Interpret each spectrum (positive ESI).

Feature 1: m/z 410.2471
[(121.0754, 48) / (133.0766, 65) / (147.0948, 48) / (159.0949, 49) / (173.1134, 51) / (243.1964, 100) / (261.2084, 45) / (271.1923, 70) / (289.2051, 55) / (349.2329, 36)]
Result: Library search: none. No confident formula. Retention time: 3.4 min.

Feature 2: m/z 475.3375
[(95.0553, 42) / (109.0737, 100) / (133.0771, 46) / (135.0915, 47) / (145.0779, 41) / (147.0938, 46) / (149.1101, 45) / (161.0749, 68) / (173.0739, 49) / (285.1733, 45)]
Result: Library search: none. No confident formula. Low-mass fragments fit 135.0915 C8H11N2+. Retention time: 3.6 min.

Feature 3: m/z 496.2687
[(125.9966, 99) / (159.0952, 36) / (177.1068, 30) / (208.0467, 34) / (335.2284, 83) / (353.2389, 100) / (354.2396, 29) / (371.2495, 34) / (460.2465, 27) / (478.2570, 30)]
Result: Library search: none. No confident formula. Precursor loses H2O to 478.2570, 2 H2O to 460.2465. Retention time: 3.6 min.

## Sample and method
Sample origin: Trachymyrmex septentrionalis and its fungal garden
Instrument: impact HD
Material: fungus garden
Latitude and longitude as deposited: 39.72 N, 74.69 W
Extract: dichloromethane:methanol 2:1
Chamber: top
Title: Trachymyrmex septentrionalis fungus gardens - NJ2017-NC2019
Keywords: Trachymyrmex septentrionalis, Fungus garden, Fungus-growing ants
